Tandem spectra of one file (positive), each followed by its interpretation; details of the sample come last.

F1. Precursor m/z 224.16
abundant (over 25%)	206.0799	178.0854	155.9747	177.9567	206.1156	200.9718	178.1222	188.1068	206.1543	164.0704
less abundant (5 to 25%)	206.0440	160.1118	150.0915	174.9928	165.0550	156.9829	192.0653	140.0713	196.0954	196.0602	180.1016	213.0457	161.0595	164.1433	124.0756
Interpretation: Unassigned. RT 127 s.

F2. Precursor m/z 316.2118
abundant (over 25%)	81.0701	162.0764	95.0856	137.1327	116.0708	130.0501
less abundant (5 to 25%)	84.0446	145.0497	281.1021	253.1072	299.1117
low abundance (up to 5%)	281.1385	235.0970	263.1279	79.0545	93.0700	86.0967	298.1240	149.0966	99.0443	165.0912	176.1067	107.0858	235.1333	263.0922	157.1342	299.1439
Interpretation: By mass alone: 162.0764 C6H12NO4+, 145.0497 C6H9O4+, 137.1327 C10H17+, 130.0501 C5H8NO3+, 116.0708 C5H10NO2+, 95.0856 C7H11+, 84.0446 C4H6NO+, 81.0701 C6H9+. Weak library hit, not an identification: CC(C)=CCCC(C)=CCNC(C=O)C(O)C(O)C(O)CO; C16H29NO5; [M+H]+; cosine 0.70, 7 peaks. RT 247 s.

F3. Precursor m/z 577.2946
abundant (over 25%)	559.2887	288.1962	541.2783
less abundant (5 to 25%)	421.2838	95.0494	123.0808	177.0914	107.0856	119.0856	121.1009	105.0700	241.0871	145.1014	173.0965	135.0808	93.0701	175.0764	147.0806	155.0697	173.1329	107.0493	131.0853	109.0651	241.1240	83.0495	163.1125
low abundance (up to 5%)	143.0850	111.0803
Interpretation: By mass alone: 173.1329 C13H17+, 135.0808 C9H11O+, 131.0853 C10H11+, 123.0808 C8H11O+, 121.1009 C9H13+, 119.0856 C9H11+, 109.0651 C7H9O+, 107.0856 C8H11+, 107.0493 C7H7O+, 105.0700 C8H9+, 95.0494 C6H7O+, 93.0701 C7H9+, 83.0495 C5H7O+. RT 366 s.

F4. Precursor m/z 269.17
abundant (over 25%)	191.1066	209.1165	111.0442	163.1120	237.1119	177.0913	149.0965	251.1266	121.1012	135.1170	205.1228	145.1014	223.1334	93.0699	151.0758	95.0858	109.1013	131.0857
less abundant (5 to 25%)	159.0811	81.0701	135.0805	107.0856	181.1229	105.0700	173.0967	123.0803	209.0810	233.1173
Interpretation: By mass alone: 163.1120 C11H15O+, 149.0965 C10H13O+, 135.1170 C10H15+, 135.0805 C9H11O+, 123.0803 C8H11O+, 121.1012 C9H13+, 109.1013 C8H13+, 107.0856 C8H11+, 105.0700 C8H9+, 95.0858 C7H11+, 93.0699 C7H9+, 81.0701 C6H9+. RT 395 s.

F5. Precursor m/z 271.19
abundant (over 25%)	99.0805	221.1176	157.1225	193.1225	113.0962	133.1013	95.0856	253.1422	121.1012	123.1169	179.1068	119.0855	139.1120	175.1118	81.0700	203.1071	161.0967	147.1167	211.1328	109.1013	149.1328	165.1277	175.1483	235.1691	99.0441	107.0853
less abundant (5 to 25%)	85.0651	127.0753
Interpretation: By mass alone: 165.1277 C11H17O+, 157.1225 C9H17O2+, 149.1328 C11H17+, 139.1120 C9H15O+, 127.0753 C7H11O2+, 123.1169 C9H15+, 121.1012 C9H13+, 113.0962 C7H13O+, 109.1013 C8H13+, 107.0853 C8H11+, 99.0805 C6H11O+, 99.0441 C5H7O2+, 95.0856 C7H11+, 85.0651 C5H9O+, 81.0700 C6H9+. RT 419 s.

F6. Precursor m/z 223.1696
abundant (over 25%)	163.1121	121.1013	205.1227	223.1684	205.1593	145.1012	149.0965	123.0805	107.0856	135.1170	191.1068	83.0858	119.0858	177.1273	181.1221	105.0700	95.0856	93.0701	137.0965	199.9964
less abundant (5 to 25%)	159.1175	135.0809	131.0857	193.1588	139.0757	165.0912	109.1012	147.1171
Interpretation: By mass alone: 165.0912 C10H13O2+, 163.1121 C11H15O+, 149.0965 C10H13O+, 147.1171 C11H15+, 139.0757 C8H11O2+, 137.0965 C9H13O+, 135.1170 C10H15+, 135.0809 C9H11O+, 123.0805 C8H11O+, 121.1013 C9H13+, 119.0858 C9H11+, 109.1012 C8H13+, 107.0856 C8H11+, 105.0700 C8H9+, 95.0856 C7H11+, 93.0701 C7H9+, 83.0858 C6H11+. RT 498 s.

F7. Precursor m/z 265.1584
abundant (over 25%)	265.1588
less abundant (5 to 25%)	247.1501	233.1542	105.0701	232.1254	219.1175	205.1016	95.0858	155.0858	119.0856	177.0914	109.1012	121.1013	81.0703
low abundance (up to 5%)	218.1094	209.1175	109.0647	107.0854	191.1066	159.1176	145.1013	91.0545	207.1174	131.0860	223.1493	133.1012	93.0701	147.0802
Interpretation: By mass alone: 155.0858 C12H11+, 131.0860 C10H11+, 121.1013 C9H13+, 119.0856 C9H11+, 109.0647 C7H9O+, 107.0854 C8H11+, 105.0701 C8H9+, 95.0858 C7H11+, 93.0701 C7H9+, 91.0545 C7H7+, 81.0703 C6H9+. RT 635 s.

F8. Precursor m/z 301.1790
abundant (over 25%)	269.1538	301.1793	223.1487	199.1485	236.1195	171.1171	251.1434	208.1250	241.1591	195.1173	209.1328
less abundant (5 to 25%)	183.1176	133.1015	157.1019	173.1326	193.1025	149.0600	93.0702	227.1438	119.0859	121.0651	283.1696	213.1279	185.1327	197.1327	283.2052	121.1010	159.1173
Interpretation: By mass alone: 173.1326 C13H17+, 171.1171 C13H15+, 159.1173 C12H15+, 121.1010 C9H13+, 121.0651 C8H9O+, 119.0859 C9H11+, 93.0702 C7H9+. RT 636 s.

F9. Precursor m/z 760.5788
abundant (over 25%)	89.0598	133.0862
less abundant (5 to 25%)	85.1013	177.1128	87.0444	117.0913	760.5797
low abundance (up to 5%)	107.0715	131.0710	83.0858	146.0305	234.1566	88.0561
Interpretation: By mass alone: 117.0913 C6H13O2+, 89.0598 C4H9O2+, 87.0444 C4H7O2+, 85.1013 C6H13+. RT 675 s.

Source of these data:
Source given for the study: environmental samples
MS platform: Q Exactive
Latitude and longitude as deposited: 34.85 N, 121.53 W
Extract: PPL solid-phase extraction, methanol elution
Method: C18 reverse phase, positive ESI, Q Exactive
Material: seawater dissolved organic matter
Study: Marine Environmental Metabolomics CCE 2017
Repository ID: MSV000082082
